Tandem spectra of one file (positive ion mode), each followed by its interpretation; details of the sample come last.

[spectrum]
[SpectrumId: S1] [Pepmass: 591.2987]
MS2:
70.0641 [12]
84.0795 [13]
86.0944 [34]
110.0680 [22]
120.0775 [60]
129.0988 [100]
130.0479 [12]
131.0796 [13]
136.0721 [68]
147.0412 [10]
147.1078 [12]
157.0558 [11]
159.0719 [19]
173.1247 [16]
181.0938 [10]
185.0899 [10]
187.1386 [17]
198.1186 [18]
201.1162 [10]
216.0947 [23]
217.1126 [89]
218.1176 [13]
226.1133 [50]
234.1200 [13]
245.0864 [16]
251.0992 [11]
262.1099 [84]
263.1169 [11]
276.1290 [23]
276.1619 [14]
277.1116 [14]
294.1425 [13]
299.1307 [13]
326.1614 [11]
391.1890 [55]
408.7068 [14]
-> By mass alone: 84.0795 C5H10N+, 70.0641 C4H8N+. Elutes at 200 s.

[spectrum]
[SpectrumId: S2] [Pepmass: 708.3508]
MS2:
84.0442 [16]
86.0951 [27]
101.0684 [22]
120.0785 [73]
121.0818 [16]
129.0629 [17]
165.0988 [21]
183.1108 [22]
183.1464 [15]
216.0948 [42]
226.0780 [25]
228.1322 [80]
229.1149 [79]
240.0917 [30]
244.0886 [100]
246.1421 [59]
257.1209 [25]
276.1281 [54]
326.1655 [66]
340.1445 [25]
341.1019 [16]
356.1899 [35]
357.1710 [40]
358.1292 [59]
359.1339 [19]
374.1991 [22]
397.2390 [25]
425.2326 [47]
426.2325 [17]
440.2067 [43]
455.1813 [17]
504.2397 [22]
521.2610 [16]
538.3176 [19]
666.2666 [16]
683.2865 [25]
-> By mass alone: 86.0951 C5H12N+, 84.0442 C4H6NO+. Possible markers: 86.0951 (leucine or isoleucine immonium), 84.0442 (glutamate or glutamine fragment). Elutes at 271 s.

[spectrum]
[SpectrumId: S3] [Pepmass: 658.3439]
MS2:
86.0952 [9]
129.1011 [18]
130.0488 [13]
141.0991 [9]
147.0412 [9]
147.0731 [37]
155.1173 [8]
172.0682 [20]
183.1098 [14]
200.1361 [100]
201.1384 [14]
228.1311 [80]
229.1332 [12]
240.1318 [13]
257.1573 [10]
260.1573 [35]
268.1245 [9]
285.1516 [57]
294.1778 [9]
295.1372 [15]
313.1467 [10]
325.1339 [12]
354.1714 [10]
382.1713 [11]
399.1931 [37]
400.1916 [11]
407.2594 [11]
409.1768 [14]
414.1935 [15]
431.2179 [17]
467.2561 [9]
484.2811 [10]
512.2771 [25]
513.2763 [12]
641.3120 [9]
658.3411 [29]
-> By mass alone: 130.0488 C5H8NO3+, 86.0952 C5H12N+. Elutes at 162 s.

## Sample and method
Sample origin: Solanum tuberosum
Mass spectrometer: maXis
Study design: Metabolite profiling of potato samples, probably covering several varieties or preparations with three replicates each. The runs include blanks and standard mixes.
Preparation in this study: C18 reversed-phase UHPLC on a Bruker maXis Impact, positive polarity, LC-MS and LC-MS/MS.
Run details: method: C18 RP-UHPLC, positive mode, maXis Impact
Project: Food potato 2018
